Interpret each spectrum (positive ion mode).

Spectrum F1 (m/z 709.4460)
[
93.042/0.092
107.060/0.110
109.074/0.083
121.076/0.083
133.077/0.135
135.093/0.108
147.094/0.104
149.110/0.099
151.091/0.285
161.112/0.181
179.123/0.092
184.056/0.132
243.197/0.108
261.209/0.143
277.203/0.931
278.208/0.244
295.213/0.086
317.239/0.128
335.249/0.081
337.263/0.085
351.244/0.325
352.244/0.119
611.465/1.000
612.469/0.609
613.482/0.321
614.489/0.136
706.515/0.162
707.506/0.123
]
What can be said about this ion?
Neutral losses: H3PO4 to 611.465. By mass alone: 121.076 C7H9N2+, 107.060 C6H7N2+. Formula: undetermined. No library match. Retention time: 368 s.

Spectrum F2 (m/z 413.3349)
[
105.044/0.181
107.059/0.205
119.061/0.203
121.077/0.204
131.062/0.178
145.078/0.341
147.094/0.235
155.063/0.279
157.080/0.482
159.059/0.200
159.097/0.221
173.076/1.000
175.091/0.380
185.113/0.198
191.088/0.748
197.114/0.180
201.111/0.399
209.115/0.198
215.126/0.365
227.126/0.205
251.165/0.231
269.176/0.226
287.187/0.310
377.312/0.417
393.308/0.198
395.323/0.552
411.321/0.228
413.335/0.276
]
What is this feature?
Neutral losses: H2O to 395.323, 2 H2O to 377.312. By mass alone: 119.061 C7H7N2+, 105.044 C6H5N2+. Formula: undetermined. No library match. Retention time: 368 s.

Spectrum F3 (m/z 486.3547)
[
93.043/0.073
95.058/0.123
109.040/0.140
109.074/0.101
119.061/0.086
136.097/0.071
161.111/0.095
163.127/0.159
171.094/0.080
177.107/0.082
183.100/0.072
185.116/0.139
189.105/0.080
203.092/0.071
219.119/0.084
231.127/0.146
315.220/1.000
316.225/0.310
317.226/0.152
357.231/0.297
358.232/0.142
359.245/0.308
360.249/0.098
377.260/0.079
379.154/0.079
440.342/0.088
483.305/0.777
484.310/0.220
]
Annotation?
By mass alone: 136.097 C5H14NO3+, 109.040 C5H5N2O+. Formula: undetermined. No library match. Retention time: 367 s.

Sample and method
Study organism: Several mushrooms species
Instrument: impact HD
Sample metadata: setting: wild collected, mushroom festival, rural; extract: methanol; material: mushroom fruiting body tissue
Study: Mount Pisgah Mushrooms 2019 Samples
Repository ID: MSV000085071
